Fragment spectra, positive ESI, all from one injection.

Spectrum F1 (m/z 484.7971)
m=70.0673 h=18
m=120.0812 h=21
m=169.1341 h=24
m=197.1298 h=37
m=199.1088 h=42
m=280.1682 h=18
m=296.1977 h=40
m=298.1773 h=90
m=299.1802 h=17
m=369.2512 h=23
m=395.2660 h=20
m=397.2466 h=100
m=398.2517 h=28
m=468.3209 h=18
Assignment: By mass alone: 169.1341 C9H17N2O+. Retention 4.9 min.

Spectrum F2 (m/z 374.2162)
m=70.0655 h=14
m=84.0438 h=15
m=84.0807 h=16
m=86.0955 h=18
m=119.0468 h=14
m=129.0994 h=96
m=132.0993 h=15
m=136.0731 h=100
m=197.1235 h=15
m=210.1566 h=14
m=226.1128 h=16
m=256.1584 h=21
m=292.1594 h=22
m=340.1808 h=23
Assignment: By mass alone: 86.0955 C5H12N+, 84.0807 C5H10N+, 84.0438 C4H6NO+, 70.0655 C4H8N+. Commonly read as 86.0955 (leucine or isoleucine immonium), 84.0807 (lysine or pipecolate immonium), though other structures fit. Retention 3.8 min.

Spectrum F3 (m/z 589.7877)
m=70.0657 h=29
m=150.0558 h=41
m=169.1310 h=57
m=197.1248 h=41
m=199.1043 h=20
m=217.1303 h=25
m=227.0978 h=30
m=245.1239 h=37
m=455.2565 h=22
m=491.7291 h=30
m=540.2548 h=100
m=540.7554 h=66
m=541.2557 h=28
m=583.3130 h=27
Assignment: By mass alone: 70.0657 C4H8N+. Commonly read as 70.0657 (proline immonium), though other structures fit. Retention 4.6 min.

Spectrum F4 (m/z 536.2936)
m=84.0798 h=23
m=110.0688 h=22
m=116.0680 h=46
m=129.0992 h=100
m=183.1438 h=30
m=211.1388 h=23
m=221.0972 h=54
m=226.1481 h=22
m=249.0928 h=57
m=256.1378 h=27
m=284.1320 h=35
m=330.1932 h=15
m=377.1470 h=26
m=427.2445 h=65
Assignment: By mass alone: 84.0798 C5H10N+. Commonly read as 84.0798 (lysine or pipecolate immonium), though other structures fit. Retention 3.6 min.

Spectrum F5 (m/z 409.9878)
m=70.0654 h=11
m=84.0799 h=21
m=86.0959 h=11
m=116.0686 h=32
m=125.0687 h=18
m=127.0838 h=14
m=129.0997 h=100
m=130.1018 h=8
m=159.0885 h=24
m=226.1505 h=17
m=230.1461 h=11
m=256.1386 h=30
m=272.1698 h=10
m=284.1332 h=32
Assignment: By mass alone: 86.0959 C5H12N+, 84.0799 C5H10N+, 70.0654 C4H8N+. Commonly read as 84.0799 (lysine or pipecolate immonium), though other structures fit. Retention 3.8 min.

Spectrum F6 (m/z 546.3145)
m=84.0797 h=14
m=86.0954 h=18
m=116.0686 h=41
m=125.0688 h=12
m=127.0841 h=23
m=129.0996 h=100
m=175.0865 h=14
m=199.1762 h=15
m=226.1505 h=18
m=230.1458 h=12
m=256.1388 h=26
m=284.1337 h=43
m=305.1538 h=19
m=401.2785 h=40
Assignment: C24H44N5O9+; most likely C24H43N5O9 as [M+H]+. No structure assigned. This scan alone may not settle the call. (p = 0.70). Retention 3.8 min.
Fragment ions: 226.1505 C6H20N5O4+; 175.0865 C10H11N2O+; 86.0954 C5H12N+

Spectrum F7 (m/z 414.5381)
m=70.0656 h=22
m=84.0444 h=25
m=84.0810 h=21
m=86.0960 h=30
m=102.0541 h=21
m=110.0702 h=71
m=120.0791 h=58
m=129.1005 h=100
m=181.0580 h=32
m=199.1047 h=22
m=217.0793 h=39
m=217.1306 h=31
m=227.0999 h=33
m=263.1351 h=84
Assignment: By mass alone: 102.0541 C4H8NO2+, 86.0960 C5H12N+, 84.0810 C5H10N+, 84.0444 C4H6NO+, 70.0656 C4H8N+. Commonly read as 86.0960 (leucine or isoleucine immonium), 84.0810 (lysine or pipecolate immonium), 84.0444 (glutamate or glutamine fragment), though other structures fit. Retention 3.8 min.

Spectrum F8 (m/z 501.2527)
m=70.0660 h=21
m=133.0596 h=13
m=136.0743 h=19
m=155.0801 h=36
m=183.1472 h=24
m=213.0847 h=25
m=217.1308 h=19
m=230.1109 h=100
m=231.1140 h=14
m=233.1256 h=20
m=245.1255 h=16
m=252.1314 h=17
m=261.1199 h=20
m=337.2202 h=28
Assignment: By mass alone: 70.0660 C4H8N+. Commonly read as 70.0660 (proline immonium), though other structures fit. Retention 4.2 min.

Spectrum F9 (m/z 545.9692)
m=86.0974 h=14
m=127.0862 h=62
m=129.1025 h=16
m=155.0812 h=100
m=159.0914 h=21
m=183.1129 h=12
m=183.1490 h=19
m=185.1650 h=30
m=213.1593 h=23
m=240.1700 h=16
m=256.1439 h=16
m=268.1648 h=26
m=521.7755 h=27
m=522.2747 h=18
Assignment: By mass alone: 159.0914 C10H11N2+, 86.0974 C5H12N+. Commonly read as 159.0914 (tryptophan immonium), though other structures fit. Retention 4.1 min.

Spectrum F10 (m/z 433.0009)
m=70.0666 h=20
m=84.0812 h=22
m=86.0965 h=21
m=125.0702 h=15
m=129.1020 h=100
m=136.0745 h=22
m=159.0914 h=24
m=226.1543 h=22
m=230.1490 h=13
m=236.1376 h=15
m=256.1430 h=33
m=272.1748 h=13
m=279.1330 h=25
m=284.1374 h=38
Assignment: By mass alone: 159.0914 C10H11N2+, 86.0965 C5H12N+, 84.0812 C5H10N+. Commonly read as 159.0914 (tryptophan immonium), 86.0965 (leucine or isoleucine immonium), 84.0812 (lysine or pipecolate immonium), though other structures fit. Retention 3.9 min.

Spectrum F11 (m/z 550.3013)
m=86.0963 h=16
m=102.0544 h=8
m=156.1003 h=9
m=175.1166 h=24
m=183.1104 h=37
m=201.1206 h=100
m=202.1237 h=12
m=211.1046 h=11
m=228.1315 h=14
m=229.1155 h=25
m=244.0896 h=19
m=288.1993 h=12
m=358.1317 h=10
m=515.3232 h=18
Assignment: By mass alone: 102.0544 C4H8NO2+, 86.0963 C5H12N+. Commonly read as 86.0963 (leucine or isoleucine immonium), though other structures fit. Retention 3.8 min.

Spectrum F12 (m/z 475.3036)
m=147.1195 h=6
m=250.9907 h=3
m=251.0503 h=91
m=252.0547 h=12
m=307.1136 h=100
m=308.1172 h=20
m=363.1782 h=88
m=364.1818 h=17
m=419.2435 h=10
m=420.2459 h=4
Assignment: Candidate ion formulas, none certain: C26H44NaO6+, score 0.08. Retention 8.4 min.

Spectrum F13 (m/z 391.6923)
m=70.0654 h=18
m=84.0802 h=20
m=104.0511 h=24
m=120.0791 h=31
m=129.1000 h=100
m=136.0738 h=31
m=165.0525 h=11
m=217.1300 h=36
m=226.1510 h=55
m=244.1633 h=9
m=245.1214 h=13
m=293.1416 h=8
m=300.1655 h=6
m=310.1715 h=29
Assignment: By mass alone: 84.0802 C5H10N+, 70.0654 C4H8N+. Commonly read as 84.0802 (lysine or pipecolate immonium), 70.0654 (proline immonium), though other structures fit. Retention 3.8 min.

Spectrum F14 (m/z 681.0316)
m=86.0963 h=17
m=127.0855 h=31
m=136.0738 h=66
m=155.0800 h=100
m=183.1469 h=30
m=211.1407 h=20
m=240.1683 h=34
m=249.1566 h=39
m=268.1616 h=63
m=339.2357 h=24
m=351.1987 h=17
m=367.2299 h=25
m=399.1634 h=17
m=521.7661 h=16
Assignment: By mass alone: 86.0963 C5H12N+. Commonly read as 86.0963 (leucine or isoleucine immonium), though other structures fit. Retention 4.3 min.

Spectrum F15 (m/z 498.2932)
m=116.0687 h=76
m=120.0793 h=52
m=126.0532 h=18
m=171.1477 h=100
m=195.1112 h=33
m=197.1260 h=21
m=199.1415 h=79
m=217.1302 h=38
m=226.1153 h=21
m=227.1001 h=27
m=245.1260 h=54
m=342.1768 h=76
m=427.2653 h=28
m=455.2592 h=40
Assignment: Not annotated. Retention 4.7 min.

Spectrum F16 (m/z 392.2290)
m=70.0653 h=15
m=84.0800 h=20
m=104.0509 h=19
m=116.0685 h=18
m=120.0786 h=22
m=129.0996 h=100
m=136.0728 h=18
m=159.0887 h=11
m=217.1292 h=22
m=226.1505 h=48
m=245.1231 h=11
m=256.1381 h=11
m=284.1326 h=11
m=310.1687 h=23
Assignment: By mass alone: 84.0800 C5H10N+, 70.0653 C4H8N+. Commonly read as 84.0800 (lysine or pipecolate immonium), 70.0653 (proline immonium), though other structures fit. Retention 3.8 min.

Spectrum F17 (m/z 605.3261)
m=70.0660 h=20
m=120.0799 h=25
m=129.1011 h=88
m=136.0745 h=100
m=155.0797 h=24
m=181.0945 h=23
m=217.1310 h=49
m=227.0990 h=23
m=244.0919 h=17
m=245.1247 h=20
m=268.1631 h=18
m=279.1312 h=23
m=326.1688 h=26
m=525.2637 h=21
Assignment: By mass alone: 70.0660 C4H8N+. Commonly read as 70.0660 (proline immonium), though other structures fit. Retention 4.2 min.

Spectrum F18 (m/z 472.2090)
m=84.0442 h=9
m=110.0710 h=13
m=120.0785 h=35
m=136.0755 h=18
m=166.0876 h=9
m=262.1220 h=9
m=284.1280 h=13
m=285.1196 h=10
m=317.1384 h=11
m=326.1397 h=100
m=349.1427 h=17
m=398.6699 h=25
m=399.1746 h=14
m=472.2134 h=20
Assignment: By mass alone: 110.0710 C5H8N3+, 84.0442 C4H6NO+. Retention 4.7 min.

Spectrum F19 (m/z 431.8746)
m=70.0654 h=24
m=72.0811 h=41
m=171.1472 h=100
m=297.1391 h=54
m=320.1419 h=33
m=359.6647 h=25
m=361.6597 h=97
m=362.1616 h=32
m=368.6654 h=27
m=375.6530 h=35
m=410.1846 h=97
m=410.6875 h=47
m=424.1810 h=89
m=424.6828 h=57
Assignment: By mass alone: 72.0811 C4H10N+, 70.0654 C4H8N+. Commonly read as 70.0654 (proline immonium), though other structures fit. Retention 4.7 min.

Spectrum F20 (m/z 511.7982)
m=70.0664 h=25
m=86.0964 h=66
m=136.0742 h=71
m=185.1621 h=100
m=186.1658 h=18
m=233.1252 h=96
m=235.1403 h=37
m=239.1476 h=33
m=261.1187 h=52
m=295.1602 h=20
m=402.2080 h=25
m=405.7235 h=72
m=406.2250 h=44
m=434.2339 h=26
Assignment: By mass alone: 86.0964 C5H12N+. Commonly read as 86.0964 (leucine or isoleucine immonium), though other structures fit. Retention 4.3 min.

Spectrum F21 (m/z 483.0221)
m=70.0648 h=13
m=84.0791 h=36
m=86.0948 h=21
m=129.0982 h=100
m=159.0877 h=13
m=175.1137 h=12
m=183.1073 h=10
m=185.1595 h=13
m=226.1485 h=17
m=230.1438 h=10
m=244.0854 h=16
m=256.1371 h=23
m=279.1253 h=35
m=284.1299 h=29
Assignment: By mass alone: 70.0648 C4H8N+. Retention 3.7 min.

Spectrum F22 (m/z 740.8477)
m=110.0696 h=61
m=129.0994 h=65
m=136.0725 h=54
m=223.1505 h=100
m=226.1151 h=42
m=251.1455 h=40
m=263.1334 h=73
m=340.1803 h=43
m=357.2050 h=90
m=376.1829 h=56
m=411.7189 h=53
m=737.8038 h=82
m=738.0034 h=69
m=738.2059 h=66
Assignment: Not annotated. Retention 4.5 min.

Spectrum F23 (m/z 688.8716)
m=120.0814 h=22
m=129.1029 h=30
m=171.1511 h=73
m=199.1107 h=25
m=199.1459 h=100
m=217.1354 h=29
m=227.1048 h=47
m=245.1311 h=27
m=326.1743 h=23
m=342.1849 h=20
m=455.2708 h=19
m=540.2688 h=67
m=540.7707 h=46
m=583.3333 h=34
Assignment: Unknown. Retention 4.9 min.

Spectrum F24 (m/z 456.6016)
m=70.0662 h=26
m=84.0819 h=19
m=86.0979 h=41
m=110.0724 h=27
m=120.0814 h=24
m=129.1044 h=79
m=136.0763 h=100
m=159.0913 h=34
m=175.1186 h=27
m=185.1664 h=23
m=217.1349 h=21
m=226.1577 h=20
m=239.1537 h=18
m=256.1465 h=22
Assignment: By mass alone: 159.0913 C10H11N2+, 136.0763 C8H10NO+. Commonly read as 159.0913 (tryptophan immonium), 136.0763 (tyrosine immonium), though other structures fit. Retention 4.0 min.

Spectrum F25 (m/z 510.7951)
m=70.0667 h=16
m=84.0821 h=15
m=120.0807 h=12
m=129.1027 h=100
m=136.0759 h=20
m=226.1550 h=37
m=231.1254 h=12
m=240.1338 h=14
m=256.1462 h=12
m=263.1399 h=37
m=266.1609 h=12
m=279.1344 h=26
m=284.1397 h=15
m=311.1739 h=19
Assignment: By mass alone: 136.0759 C8H10NO+. Commonly read as 136.0759 (tyrosine immonium), though other structures fit. Retention 3.9 min.

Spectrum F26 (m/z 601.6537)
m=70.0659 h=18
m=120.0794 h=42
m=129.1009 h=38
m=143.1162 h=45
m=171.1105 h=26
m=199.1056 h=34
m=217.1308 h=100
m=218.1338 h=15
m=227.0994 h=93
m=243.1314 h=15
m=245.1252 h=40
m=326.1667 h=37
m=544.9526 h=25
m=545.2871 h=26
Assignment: By mass alone: 70.0659 C4H8N+. Commonly read as 70.0659 (proline immonium), though other structures fit. Retention 4.3 min.

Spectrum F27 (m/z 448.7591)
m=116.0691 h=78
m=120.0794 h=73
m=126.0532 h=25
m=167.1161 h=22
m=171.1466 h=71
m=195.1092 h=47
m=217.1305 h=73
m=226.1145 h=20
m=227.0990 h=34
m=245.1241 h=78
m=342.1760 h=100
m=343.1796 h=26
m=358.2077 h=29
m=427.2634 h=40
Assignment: No annotation. Retention 4.4 min.

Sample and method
Source given for the study: food metagenome
Acquired on: maXis
Run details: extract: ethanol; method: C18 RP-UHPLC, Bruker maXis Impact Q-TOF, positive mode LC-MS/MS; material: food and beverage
Title: Global Foodomics dataset 3500
Repository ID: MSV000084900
